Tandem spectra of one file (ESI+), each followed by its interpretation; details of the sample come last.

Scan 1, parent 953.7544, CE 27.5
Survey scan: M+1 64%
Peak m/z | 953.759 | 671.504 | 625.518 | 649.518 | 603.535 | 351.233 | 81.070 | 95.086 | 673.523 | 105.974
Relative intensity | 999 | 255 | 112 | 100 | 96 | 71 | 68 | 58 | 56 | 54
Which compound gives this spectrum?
Ion C61H102NaO6+, likely [M+Na]+ of C61H102O6; structure open. This scan alone may not settle the call. Estimated probability 0.90. RT = 20.4 min.
Peak formulas, by exact mass: 953.759 precursor | 351.233 C24H31O2+ | 95.086 C7H11+ | 81.070 C6H9+

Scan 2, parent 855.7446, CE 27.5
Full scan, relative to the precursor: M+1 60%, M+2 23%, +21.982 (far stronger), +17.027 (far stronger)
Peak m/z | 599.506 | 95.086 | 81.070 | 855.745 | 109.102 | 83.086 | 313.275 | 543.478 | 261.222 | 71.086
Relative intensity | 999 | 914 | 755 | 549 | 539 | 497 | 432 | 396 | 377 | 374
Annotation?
Tentative composition C55H99O6+. RT = 20.3 min.
Peak formulas, by exact mass: 855.745 precursor | 599.506 C39H67O4+ | 543.478 C36H63O3+ | 313.275 C19H37O3+ | 261.222 C18H29O+ | 109.102 C8H13+ | 95.086 C7H11+ | 83.086 C6H11+ | 81.070 C6H9+ | 71.086 C5H11+

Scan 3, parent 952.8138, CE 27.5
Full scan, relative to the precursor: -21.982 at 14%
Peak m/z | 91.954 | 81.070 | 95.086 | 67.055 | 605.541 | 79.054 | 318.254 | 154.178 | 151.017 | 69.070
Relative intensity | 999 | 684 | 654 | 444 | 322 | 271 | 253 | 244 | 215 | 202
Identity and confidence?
No confident formula. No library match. RT = 20.5 min

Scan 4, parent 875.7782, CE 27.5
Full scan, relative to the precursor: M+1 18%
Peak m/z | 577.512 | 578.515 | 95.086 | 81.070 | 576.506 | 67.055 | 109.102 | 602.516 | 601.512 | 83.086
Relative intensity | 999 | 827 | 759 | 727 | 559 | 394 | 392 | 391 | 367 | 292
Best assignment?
Tentative composition C54H103N2O6+. Another ion of the same compound would help confirm this. Estimated probability 0.80. RT = 20.4 min.
Peak formulas, by exact mass: 602.516 C38H68NO4+ | 601.512 C38H67NO4+• | 578.515 C36H68NO4+ | 577.512 C36H67NO4+• | 109.102 C8H13+ | 95.086 C7H11+ | 83.086 C6H11+ | 81.070 C6H9+ | 67.055 C5H7+

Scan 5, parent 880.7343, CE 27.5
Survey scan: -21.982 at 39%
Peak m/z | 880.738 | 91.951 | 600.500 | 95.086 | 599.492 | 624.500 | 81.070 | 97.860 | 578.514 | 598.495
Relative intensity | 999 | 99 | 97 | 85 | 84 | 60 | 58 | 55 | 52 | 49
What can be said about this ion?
Tentative composition C56H98NO6+. This scan alone may not settle the call. Estimated probability 0.76. RT = 20.4 min.
Peak formulas, by exact mass: 880.738 precursor | 624.500 C40H66NO4+ | 600.500 C38H66NO4+ | 599.492 C38H65NO4+• | 598.495 C39H66O4+• | 578.514 C36H68NO4+ | 95.086 C7H11+ | 81.070 C6H9+

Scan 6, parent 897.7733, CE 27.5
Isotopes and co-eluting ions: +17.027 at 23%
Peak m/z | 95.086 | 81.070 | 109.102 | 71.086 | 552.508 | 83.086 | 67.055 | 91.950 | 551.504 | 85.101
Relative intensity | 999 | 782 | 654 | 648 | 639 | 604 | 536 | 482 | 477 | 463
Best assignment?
Tentative composition C57H102NO6+. RT = 20.5 min

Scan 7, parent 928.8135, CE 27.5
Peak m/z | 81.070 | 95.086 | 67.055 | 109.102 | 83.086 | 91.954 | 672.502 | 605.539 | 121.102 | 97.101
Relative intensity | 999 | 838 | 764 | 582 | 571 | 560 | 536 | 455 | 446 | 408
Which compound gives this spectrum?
No confident formula. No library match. The spectrum may be mixed. RT = 20.6 min

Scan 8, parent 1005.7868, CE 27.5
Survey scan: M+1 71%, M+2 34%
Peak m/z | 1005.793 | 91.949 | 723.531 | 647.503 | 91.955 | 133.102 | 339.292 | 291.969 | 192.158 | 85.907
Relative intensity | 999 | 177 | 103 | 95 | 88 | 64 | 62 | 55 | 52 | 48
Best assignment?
Ion formula C65H106NaO6+; adduct and structure open. Another ion of the same compound would help confirm this. RT = 20.5 min

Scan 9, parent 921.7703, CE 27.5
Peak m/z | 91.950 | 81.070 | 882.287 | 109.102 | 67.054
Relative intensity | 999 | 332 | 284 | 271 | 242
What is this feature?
Ion formula C59H102NO6+; adduct and structure open. What was isolated is the M+1 isotope of that ion. The spectrum may be mixed. RT = 20.5 min

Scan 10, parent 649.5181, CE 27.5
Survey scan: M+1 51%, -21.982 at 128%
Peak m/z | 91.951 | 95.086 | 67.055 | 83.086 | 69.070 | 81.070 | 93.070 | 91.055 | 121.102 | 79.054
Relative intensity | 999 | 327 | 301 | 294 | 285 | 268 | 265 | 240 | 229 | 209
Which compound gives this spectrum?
No confident formula. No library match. RT = 20.5 min

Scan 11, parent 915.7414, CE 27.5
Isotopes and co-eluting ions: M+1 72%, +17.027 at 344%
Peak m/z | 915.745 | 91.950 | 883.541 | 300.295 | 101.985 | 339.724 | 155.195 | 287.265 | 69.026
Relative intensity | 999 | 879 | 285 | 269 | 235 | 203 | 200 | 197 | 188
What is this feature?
Ion formula C58H100NaO6+; adduct and structure open. Another ion of the same compound would help confirm this. Some main peaks are unassigned, so the spectrum may be mixed. RT = 20.6 min

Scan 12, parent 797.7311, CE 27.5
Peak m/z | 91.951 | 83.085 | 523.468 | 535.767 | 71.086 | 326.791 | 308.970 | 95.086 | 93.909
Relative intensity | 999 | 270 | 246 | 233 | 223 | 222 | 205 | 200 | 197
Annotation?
No confident formula. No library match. RT = 20.4 min

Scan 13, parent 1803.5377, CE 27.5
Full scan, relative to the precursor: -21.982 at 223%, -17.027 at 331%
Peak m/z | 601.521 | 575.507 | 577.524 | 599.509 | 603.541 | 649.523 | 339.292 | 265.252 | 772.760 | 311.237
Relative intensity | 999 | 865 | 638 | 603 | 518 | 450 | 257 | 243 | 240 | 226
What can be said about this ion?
Ion formula C116H204NO12+; adduct and structure open. Another ion of the same compound would help confirm this. Some main peaks are unassigned, so the spectrum may be mixed. RT = 20.4 min

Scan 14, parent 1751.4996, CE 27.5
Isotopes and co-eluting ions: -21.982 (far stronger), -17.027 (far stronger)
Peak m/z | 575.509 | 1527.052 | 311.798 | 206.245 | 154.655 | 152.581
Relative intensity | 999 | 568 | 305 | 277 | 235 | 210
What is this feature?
Tentative composition C112H200NO12+. Another ion of the same compound would help confirm this. Some main peaks are unassigned, so the spectrum may be mixed. RT = 20.4 min

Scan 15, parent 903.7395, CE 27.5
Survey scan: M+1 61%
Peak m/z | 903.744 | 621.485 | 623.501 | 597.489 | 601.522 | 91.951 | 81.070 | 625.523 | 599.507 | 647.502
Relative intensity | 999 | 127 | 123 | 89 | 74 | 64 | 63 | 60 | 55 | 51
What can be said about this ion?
Tentative composition C57H100NaO6+. RT = 20.5 min.
Peak formulas, by exact mass: 903.744 precursor | 647.502 C41H68NaO4+ | 623.501 C39H68NaO4+ | 621.485 C39H66NaO4+ | 81.070 C6H9+

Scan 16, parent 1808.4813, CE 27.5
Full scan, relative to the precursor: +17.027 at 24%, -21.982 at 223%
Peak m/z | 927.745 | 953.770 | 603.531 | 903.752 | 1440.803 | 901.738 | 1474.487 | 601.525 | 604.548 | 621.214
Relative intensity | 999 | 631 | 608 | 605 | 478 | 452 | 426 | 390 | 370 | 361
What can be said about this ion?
Tentative composition C116H200NaO12+. Another ion of the same compound would help confirm this. Some main peaks are unassigned, so the spectrum may be mixed. RT = 20.6 min

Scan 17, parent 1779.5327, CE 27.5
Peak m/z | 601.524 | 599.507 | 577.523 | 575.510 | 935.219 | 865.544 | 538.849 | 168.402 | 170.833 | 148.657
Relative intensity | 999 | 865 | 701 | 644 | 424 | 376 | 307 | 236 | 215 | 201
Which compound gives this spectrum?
Ion formula C114H204NO12+; adduct and structure open. Another ion of the same compound would help confirm this. Some main peaks are unassigned, so the spectrum may be mixed. RT = 20.5 min

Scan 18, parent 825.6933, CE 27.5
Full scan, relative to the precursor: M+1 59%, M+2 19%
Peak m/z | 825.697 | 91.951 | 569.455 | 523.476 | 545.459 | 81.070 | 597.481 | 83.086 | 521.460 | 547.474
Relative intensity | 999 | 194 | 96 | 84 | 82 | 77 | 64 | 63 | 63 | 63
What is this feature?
Ion formula C51H94NaO6+; adduct and structure open. Class: Glycerolipids. Another ion of the same compound would help confirm this. Estimated probability 0.98. RT = 20.4 min.
Peak formulas, by exact mass: 825.697 precursor | 569.455 C35H62NaO4+ | 523.476 C33H63O4+ | 521.460 C33H61O4+ | 83.086 C6H11+ | 81.070 C6H9+

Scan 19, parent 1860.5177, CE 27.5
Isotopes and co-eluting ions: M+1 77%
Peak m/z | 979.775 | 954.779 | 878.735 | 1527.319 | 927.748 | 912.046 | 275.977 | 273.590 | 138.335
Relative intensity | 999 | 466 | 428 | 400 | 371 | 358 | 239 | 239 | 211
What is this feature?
Ion formula C120H204NaO12+; adduct and structure open. Another ion of the same compound would help confirm this. Some main peaks are unassigned, so the spectrum may be mixed. RT = 20.4 min

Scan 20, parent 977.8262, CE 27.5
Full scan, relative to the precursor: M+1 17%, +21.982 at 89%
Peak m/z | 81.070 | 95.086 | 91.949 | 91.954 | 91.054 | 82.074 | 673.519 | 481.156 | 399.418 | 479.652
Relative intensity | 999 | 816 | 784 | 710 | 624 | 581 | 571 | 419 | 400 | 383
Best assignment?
Tentative composition C62H109N2O6+. Another ion of the same compound would help confirm this. RT = 20.4 min

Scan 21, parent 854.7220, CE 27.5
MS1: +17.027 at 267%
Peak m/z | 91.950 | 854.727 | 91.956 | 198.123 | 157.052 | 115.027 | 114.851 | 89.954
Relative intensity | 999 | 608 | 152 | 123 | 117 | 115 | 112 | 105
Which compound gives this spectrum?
Tentative composition C52H97NNaO6+. Another ion of the same compound would help confirm this. Some main peaks are unassigned, so the spectrum may be mixed. RT = 20.4 min

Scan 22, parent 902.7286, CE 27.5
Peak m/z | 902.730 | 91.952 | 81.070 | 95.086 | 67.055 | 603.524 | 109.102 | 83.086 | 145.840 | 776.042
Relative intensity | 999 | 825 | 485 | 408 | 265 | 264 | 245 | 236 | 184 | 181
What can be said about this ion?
No confident formula. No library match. The spectrum may be mixed. RT = 20.6 min

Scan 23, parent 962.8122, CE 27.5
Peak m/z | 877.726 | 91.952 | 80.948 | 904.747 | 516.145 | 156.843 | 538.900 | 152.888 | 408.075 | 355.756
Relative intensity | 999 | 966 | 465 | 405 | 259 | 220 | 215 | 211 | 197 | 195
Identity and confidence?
Tentative composition C62H108NO6+. This scan alone may not settle the call. Some main peaks are unassigned, so the spectrum may be mixed. The spectrum may be mixed. RT = 20.5 min

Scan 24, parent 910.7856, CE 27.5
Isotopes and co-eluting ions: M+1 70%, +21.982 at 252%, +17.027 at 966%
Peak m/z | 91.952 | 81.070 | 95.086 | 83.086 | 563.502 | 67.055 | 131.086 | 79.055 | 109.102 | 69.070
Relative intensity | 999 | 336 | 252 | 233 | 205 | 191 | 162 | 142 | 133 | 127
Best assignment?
Ion formula C58H104NO6+; adduct and structure open. Class: Glycerolipids. This scan alone may not settle the call. Estimated probability 0.98. RT = 20.6 min.
Peak formulas, by exact mass: 563.502 C36H67O4+ | 131.086 C10H11+ | 109.102 C8H13+ | 95.086 C7H11+ | 83.086 C6H11+ | 81.070 C6H9+ | 79.055 C6H7+ | 69.070 C5H9+ | 67.055 C5H7+

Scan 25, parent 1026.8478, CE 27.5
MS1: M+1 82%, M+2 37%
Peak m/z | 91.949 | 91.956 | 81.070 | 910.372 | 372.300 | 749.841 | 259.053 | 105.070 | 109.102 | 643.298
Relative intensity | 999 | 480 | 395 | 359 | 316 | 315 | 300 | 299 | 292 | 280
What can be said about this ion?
Tentative composition C67H112NO6+. Some main peaks are unassigned, so the spectrum may be mixed. RT = 20.6 min

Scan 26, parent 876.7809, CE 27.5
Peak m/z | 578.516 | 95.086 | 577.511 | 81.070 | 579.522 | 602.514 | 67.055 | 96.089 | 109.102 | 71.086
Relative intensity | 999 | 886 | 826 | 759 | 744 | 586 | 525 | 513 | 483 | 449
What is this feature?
No confident formula. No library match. RT = 20.4 min

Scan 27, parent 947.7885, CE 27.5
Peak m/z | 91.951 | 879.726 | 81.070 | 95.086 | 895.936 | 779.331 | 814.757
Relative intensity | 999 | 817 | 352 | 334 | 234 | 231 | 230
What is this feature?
Tentative composition C61H104NO6+. What was isolated is the M+1 isotope of that ion. Estimated probability 0.75. The spectrum may be mixed. RT = 20.5 min

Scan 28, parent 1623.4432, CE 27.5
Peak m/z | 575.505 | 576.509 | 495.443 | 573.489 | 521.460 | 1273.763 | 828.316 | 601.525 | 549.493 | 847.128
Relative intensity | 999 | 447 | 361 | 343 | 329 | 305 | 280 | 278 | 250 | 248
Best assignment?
Ion formula C102H192NO12+; adduct and structure open. Another ion of the same compound would help confirm this. Some main peaks are unassigned, so the spectrum may be mixed. RT = 20.3 min

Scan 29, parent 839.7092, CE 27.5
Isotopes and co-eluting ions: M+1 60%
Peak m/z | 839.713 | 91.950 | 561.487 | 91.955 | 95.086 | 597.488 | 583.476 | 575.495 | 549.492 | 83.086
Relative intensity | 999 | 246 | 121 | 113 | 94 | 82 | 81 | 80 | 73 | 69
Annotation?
Ion formula C52H96NaO6+; adduct and structure open. Another ion of the same compound would help confirm this. RT = 20.6 min

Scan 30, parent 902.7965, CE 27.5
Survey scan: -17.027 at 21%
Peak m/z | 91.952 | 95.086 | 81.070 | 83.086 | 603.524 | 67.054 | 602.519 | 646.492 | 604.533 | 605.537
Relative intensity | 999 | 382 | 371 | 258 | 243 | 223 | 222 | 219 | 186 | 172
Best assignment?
No confident formula. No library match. RT = 20.5 min

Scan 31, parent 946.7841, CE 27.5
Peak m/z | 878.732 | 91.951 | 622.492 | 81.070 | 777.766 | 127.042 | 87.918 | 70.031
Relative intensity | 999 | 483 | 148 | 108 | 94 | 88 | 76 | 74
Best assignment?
Tentative composition C61H104NO6+. Estimated probability 0.51. The spectrum may be mixed. RT = 20.5 min.
Peak formulas, by exact mass: 878.732 C56H96NO6+ (loss of C5H8) | 81.070 C6H9+

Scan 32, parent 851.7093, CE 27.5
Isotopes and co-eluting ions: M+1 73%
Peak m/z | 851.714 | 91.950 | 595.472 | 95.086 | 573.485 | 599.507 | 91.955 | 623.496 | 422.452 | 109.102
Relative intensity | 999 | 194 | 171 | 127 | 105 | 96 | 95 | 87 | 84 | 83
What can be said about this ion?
Tentative composition C53H96NaO6+. Class: Glycerolipids. This scan alone may not settle the call. Estimated probability 0.84. RT = 20.6 min.
Peak formulas, by exact mass: 851.714 precursor | 595.472 C37H64NaO4+ | 573.485 C35H66NaO4+ | 109.102 C8H13+ | 95.086 C7H11+

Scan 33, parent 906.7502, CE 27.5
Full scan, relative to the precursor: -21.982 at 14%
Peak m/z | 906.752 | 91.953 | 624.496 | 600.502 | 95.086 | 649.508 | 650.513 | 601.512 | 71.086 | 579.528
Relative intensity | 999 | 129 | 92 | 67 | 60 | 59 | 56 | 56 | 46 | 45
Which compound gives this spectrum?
Tentative composition C58H100NO6+. This scan alone may not settle the call. Estimated probability 0.79. RT = 20.6 min.
Peak formulas, by exact mass: 906.752 precursor | 650.513 C42H68NO4+ | 649.508 C42H67NO4+• | 601.512 C38H67NO4+• | 600.502 C38H66NO4+ | 95.086 C7H11+ | 71.086 C5H11+

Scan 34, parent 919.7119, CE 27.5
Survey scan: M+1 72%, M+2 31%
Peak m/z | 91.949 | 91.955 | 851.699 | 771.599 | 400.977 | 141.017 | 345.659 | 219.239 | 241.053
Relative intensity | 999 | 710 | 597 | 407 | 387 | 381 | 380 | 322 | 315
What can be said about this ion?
Tentative composition C57H100KO6+. Another ion of the same compound would help confirm this. Some main peaks are unassigned, so the spectrum may be mixed. RT = 20.4 min

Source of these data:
Mass spectrometer: Thermo Q Exactive Orbitrap
Run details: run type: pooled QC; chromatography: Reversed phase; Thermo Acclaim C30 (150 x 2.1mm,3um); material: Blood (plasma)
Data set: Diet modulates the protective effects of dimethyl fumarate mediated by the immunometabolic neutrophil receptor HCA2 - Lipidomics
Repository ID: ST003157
